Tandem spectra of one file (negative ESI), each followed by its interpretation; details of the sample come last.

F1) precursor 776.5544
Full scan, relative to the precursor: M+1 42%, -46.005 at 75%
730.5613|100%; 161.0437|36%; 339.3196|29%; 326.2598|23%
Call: Best ion formula, uncertain: C41H78NO12-. Observed at 220 s. Collision energy 20.

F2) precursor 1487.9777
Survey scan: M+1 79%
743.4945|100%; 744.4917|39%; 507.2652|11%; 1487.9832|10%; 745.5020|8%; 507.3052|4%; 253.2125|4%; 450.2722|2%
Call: The ion is C80H145O20P2-. Another ion of the same compound would help confirm this. Much of the strong signal is not assigned to this ion. Observed at 224 s. Collision energy 20.

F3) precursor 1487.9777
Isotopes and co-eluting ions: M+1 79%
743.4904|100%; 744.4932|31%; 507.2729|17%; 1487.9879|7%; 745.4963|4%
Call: The ion is C80H145O20P2-. Another ion of the same compound would help confirm this. Much of the strong signal is not assigned to this ion. Observed at 224 s. Collision energy 20.

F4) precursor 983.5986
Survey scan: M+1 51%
279.2322|100% (C18H31O2-); 277.2117|73%; 397.1366|63%; 937.6101|32%; 287.0724|29% (C19H11O3-); 280.2365|27%; 677.3594|25% (C33H59O10P2-); 657.3554|18% (C30H59O11P2-); 659.3742|17%; 415.1464|16%
938.6108|15%; 658.3416|14%; 398.1099|12%; 235.0729|11% (C9H16O5P-); 676.3566|11% (C33H57O12P-•); 379.1208|9% (C19H25O4P2-); 278.2294|9%; 660.3753|9%
Call: Tentatively CCCCCC=CCC=CCCCCCCCC(=O)OCC(COP(=O)(O)OCC(O)COP(=O)(O)O)OC(=O)CCCCCCCCCCCCCCCCCCCCCCC or a related isomer (C48H92O13P2, [M+HCOO]-). (p = 0.50). Observed at 222 s. Collision energy 20.

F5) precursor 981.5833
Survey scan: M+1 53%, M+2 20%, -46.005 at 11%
277.2209|100%; 398.1370|72%; 278.2201|42%; 379.1378|38%; 397.1322|30%; 415.1425|22%; 677.5591|19%; 935.5686|17%; 111.0033|16%; 125.0181|13%
380.1397|13%; 279.2203|12%; 531.0778|10%; 659.4041|10%; 361.1263|9%; 397.1612|9%; 677.3757|9%; 657.3553|8% (C30H59O11P2-)
Call: Best ion formula, uncertain: C49H91O15P2-. Likely class: Glycerophospholipids. (p = 0.76). Observed at 216 s. Collision energy 20.

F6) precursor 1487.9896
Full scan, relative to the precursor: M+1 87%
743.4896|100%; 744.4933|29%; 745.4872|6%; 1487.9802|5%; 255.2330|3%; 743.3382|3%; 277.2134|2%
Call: The ion is C80H145O20P2-. Another ion of the same compound would help confirm this. Much of the strong signal is not assigned to this ion. Observed at 219 s. Collision energy 20.

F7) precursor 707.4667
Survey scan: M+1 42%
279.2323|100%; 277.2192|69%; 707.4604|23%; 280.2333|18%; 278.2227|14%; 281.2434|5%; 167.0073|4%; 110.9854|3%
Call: C40H68O8P-; most likely C40H69O8P as [M-H]-. No structure assigned. Observed at 221 s. Collision energy 20.

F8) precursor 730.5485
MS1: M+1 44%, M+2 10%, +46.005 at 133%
326.2672|100% (C19H36NO3-); 730.5500|91% (C40H76NO10- (precursor)); 101.0219|30%; 327.2753|27%; 568.5041|16%; 253.2212|13%; 225.2217|12% (C15H29O-); 179.0563|11% (C6H11O6-); 550.4853|10% (C34H64NO4-); 161.0476|10%
314.2711|9% (C18H36NO3-); 119.0388|8%; 271.2381|7%; 113.0243|7% (C5H5O3-); 119.0311|7%; 183.2221|7%; 277.1998|6% (C14H29O5-); 143.0330|5%
Call: C40H76NO10-; most likely C40H77NO10 as [M-H]-. No structure assigned. This scan alone may not settle the call. (p = 0.92). Observed at 221 s. Collision energy 20.

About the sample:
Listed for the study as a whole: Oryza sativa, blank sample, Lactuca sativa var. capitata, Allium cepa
Acquired on: Waters Xevo G2 Q-Tof
Sample: growth med: soil (promix and vermiculite); organism: Arctium lappa; tissue: leaf, stem
Dataset: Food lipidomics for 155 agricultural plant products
